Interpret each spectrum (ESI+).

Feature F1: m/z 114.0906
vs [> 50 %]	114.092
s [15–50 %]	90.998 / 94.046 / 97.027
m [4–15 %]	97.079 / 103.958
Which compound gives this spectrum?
Tentative composition C6H12NO+. A better scan would help confirm this. Observed at 1.3 min.

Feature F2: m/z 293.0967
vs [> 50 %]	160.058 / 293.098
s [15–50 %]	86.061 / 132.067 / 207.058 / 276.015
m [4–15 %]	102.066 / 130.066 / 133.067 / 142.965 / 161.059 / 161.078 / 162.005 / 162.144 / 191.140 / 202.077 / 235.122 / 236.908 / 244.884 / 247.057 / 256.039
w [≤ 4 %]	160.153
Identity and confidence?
Composition C10H17N2O8+; not identified further. Observed at 1.4 min.

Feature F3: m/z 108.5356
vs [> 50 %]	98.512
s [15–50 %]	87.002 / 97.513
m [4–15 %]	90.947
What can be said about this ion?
Reads as inorganic or metal-containing ion. A better scan would help confirm this. Observed at 1.4 min.

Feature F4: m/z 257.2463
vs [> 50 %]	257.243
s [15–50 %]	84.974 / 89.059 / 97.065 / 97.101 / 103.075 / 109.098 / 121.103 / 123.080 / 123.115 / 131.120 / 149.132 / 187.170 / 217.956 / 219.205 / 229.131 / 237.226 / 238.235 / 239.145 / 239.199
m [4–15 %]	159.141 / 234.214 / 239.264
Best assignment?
Fragments with one fitting formula: 97.101 C7H13+, 89.059 C4H9O2+. No confident formula. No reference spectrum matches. Observed at 1.5 min.

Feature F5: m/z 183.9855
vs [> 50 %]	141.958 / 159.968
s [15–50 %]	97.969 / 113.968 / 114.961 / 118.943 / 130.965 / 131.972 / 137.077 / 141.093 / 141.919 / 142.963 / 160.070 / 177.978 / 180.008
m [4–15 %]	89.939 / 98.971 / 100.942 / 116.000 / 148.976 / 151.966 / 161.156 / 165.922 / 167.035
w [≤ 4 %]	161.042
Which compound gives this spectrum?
Reads as inorganic or metal-containing ion. A better scan would help confirm this. Observed at 1.5 min.

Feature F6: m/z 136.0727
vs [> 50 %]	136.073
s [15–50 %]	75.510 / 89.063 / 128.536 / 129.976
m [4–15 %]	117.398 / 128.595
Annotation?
Composition C6H11NNaO+; not identified further. This ion alone may not settle the call. Some main peaks are unassigned, so the spectrum may be mixed. Observed at 1.6 min.

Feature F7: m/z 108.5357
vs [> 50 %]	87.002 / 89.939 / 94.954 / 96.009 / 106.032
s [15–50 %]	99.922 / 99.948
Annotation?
Reads as inorganic or metal-containing ion. A better scan would help confirm this. Observed at 1.6 min.

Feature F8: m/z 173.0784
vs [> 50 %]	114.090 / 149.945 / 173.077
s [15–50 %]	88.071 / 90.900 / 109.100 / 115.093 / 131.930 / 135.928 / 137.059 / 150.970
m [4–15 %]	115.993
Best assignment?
Tentative composition C6H14NaO4+. This ion alone may not settle the call. Some main peaks are unassigned, so the spectrum may be mixed. Observed at 1.6 min.

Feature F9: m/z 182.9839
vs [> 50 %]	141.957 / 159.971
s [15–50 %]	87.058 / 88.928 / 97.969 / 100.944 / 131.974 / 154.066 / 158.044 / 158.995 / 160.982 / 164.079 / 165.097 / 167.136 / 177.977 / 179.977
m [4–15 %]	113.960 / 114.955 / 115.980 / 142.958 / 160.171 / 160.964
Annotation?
Reads as inorganic or metal-containing ion. A better scan would help confirm this. Observed at 1.6 min.

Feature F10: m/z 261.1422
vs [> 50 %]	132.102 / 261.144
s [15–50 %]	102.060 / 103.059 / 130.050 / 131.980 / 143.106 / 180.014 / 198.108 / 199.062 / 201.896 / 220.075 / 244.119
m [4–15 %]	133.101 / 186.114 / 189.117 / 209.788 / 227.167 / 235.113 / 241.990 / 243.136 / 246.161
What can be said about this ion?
Composition C11H21N2O5+; not identified further. A better scan would help confirm this. Observed at 1.6 min.

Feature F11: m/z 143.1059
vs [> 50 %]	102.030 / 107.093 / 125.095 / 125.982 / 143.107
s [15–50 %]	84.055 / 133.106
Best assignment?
Tentative composition C8H15O2+. Observed at 1.6 min.

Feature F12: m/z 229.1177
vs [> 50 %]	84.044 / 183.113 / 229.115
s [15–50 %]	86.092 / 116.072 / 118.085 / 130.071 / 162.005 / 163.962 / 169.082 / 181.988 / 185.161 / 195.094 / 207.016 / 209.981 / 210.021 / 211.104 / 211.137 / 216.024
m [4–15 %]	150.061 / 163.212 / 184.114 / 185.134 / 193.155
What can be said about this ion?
Neutral losses: CH2O2 to 183.113. Ranked ion formulas (unconfirmed): C10H17N2O4+ (score 0.51, explains 30%). If right, neutral C10H16N2O4, [M+H]+. If C10H17N2O4+: assigned ions: 183.113 C9H15N2O2+, 118.085 C5H12NO2+, 116.072 C5H10NO2+, 84.044 C4H6NO+. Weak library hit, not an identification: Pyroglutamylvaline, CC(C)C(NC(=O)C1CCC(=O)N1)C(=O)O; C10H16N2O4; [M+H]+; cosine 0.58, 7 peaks. Observed at 1.6 min.

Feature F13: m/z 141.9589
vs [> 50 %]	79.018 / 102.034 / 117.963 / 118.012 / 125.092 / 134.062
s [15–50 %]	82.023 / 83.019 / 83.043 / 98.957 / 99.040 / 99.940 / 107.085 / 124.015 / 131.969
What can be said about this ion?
No confident formula. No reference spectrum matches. Observed at 1.7 min.

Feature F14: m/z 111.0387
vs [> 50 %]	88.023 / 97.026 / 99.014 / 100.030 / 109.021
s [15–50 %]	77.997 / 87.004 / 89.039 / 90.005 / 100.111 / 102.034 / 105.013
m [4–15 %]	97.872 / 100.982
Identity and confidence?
No confident formula. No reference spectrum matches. Observed at 1.7 min.

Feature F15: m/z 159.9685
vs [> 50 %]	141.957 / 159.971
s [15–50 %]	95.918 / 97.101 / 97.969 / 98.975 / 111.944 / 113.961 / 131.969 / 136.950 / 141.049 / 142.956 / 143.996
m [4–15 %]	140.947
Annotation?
Tentative composition C4H2NO4S+. A better scan would help confirm this. Observed at 1.8 min.

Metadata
Sample origin: Homo sapiens
MS platform: maXis
This injection: method: C18 positive ESI, maXis Q-TOF; material: skin swab, Arm; treatment: personal products before study; clinical group: healthy; time: week 0
Dataset: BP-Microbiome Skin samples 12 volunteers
